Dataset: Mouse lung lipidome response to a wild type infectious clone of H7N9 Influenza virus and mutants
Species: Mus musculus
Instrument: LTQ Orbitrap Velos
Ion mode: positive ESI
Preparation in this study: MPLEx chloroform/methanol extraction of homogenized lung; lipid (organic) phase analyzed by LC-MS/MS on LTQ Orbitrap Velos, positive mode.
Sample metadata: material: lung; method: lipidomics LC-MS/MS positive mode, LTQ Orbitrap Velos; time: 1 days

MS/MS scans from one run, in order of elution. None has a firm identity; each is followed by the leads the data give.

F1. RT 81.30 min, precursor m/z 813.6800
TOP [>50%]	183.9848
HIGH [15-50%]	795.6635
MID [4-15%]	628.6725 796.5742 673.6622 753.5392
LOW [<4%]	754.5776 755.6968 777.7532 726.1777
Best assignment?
Ion formula probably C47H94N2O6P+. A better scan would help confirm this. Some main peaks are unassigned, so the spectrum may be mixed.

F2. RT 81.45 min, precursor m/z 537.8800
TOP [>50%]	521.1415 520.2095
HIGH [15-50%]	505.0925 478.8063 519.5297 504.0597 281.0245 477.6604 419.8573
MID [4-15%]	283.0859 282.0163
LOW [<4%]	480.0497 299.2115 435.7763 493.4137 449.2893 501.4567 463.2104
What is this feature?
Reads as inorganic or metal-containing ion. A better scan would help confirm this.

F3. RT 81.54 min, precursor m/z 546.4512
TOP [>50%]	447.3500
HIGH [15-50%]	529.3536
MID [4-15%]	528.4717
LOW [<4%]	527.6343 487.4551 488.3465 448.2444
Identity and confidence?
Ion formula probably C34H60NO4+. A better scan would help confirm this.

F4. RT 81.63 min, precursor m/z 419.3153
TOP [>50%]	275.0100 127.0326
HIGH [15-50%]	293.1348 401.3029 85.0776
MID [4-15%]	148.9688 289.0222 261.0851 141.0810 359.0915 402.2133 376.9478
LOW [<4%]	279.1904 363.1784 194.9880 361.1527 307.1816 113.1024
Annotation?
Ion formula probably C26H43O4+. A better scan would help confirm this. Some main peaks are unassigned, so the spectrum may be mixed.

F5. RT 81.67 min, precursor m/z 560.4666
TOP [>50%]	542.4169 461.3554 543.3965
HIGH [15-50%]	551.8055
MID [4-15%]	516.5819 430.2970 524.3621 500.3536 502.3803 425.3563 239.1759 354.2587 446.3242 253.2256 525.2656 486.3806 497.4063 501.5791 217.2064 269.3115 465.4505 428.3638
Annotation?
The ion is C35H62NO4+. A better scan would help confirm this. Some main peaks are unassigned, so the spectrum may be mixed.

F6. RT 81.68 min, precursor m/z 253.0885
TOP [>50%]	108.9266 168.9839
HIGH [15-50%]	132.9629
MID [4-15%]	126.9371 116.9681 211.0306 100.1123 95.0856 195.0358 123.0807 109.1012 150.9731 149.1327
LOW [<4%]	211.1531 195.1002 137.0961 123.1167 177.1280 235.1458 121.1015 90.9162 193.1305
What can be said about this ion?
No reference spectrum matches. Formula: undetermined. Fragments with one fitting formula: 95.0856 C7H11+.

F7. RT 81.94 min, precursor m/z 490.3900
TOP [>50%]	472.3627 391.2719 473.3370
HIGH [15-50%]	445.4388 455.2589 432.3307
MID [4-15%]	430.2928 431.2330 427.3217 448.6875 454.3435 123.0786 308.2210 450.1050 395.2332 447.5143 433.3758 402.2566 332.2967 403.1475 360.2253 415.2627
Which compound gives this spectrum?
Ion formula probably C30H52NO4+. A better scan would help confirm this.

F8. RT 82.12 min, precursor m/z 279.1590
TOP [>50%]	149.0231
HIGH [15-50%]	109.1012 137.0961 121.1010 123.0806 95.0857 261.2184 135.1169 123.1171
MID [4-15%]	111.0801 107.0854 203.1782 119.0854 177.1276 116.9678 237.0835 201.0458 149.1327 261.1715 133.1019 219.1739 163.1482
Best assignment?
C16H23O4+; most likely C16H22O4 as [M+H]+. No structure assigned. Likely class: Benzene and substituted derivatives.
Annotated peaks: 95.0857 = C7H11+ (loss of C9H12O4) | 107.0854 = C8H11+ (loss of C8H12O4) | 109.1012 = C8H13+ (loss of C8H10O4) | 111.0801 = C7H11O+ (loss of C9H12O3) | 119.0854 = C9H11+ (loss of C7H12O4) | 121.1010 = C9H13+ (loss of C7H10O4) | 123.0806 = C8H11O+ (loss of C8H12O3) | 123.1171 = C9H15+ (loss of C7H8O4) | 133.1019 = C10H13+ (loss of C6H10O4) | 135.1169 = C10H15+ (loss of C6H8O4) | 137.0961 = C9H13O+ (loss of C7H10O3) | 149.0231 = C8H5O3+ (loss of C8H18O) | 149.1327 = C11H17+ (loss of C5H6O4) | 163.1482 = C12H19+ (loss of C4H4O4) | 177.1276 = C12H17O+ (loss of C4H6O3)
Ranked candidates for C16H22O4 [M+H]+: 20% Dibutyl phthalate, CCCCOC(=O)c1ccccc1C(=O)OCCCC | 10% Diisobutyl phthalate, CC(C)COC(=O)c1ccccc1C(=O)OCC(C)C | 9% MEHP, CCCCC(CC)COC(=O)c1ccccc1C(=O)O | 5% Octyl hydrogen phthalate, CCCCCCCCOC(=O)c1ccccc1C(=O)O | 56% something else

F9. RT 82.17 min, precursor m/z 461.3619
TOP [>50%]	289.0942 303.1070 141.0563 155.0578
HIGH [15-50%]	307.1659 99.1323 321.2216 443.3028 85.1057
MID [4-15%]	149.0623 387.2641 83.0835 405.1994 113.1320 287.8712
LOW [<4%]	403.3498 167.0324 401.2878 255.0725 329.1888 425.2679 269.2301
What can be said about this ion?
The ion is C29H49O4+. A better scan would help confirm this. Some main peaks are unassigned, so the spectrum may be mixed.

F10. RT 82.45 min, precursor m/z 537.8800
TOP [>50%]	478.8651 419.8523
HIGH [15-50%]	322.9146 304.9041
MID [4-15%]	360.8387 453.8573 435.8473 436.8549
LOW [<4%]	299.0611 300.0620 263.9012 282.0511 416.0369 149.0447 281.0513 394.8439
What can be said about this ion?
Reads as inorganic or metal-containing ion.

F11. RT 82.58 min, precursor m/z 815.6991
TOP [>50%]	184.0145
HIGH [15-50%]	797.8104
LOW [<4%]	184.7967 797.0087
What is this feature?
The ion is C47H96N2O6P+. A better scan would help confirm this.

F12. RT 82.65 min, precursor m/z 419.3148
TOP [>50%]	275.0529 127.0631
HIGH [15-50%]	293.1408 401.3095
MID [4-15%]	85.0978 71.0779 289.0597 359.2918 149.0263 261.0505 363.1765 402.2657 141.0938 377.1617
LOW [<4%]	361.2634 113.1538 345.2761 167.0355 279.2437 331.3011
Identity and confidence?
Ion formula probably C26H43O4+. Some main peaks are unassigned, so the spectrum may be mixed.

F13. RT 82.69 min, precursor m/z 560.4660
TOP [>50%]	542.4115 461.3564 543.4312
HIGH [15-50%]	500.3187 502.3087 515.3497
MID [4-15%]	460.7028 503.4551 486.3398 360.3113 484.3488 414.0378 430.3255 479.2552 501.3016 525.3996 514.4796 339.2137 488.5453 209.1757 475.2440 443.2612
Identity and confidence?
Ion formula probably C35H62NO4+. A better scan would help confirm this.

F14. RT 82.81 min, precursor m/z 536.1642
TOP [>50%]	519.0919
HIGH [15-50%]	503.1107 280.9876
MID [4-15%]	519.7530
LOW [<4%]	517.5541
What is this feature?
Reads as siloxane background ion. A better scan would help confirm this.

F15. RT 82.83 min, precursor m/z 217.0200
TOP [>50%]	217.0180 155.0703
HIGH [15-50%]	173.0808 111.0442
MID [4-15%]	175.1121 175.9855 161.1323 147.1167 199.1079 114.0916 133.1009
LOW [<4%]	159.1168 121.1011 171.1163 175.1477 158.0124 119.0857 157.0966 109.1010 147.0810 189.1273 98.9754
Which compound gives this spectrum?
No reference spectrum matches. Formula: undetermined.

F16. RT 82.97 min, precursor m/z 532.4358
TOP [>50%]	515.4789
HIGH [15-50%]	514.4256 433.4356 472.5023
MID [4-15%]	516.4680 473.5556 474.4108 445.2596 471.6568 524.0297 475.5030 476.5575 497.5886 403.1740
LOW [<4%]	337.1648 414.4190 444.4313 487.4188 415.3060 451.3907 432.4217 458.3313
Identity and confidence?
Ion formula probably C33H58NO4+.

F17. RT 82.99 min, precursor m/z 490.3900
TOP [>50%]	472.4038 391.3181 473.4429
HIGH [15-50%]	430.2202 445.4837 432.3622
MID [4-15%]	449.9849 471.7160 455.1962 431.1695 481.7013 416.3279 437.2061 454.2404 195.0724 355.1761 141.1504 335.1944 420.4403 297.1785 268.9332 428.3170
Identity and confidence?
Ion formula probably C30H52NO4+. A better scan would help confirm this.

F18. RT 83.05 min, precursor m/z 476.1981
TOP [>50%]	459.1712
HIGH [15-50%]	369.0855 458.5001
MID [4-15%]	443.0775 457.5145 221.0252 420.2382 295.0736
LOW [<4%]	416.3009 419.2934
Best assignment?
Reads as siloxane background ion. A better scan would help confirm this.

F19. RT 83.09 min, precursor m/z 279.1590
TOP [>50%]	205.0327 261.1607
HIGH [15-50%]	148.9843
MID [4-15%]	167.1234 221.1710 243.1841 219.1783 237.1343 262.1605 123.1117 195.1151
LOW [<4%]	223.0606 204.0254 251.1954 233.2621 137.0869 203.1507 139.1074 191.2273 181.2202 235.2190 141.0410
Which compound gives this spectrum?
The ion is C16H23O4+. A better scan would help confirm this. Some main peaks are unassigned, so the spectrum may be mixed.

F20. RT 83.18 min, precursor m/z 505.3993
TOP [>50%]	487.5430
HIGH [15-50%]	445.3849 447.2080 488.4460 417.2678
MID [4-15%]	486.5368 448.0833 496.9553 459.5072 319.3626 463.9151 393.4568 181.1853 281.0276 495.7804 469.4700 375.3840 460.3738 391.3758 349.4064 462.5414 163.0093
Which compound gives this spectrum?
Ion formula probably C30H53N2O4+. A better scan would help confirm this. Some main peaks are unassigned, so the spectrum may be mixed.

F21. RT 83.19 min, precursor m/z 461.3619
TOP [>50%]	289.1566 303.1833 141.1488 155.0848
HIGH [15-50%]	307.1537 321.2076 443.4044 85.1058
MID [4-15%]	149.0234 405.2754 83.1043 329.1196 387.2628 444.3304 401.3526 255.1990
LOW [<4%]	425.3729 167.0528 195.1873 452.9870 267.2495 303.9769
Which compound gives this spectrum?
The ion is C29H49O4+. A better scan would help confirm this. Some main peaks are unassigned, so the spectrum may be mixed.

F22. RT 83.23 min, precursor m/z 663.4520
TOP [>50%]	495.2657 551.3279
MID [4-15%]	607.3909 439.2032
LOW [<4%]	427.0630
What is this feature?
Likely Tris(2,4-di-tert-butylphenyl)phosphate, CC(C)(C)c1ccc(OP(=O)(Oc2ccc(C(C)(C)C)cc2C(C)(C)C)Oc2ccc(C(C)(C)C)cc2C(C)(C)C)c(C(C)(C)C)c1 (C42H63O4P, [M+H]+). Likely class: Organic phosphoric acids and derivatives.
Annotated peaks: 439.2032 = C26H32O4P+ | 495.2657 = C30H40O4P+ (loss of C12H24) | 551.3279 = C34H48O4P+ (loss of C8H16) | 607.3909 = C38H56O4P+ (loss of C4H8)
Ranked candidates for C42H63O4P [M+H]+: 80% Tris(2,4-di-tert-butylphenyl)phosphate, CC(C)(C)c1ccc(OP(=O)(Oc2ccc(C(C)(C)C)cc2C(C)(C)C)Oc2ccc(C(C)(C)C)cc2C(C)(C)C)c(C(C)(C)C)c1 | 4% tris(3,5-ditert-butylphenyl) phosphate, CC(C)(C)c1cc(OP(=O)(Oc2cc(C(C)(C)C)cc(C(C)(C)C)c2)Oc2cc(C(C)(C)C)cc(C(C)(C)C)c2)cc(C(C)(C)C)c1 | 16% something else
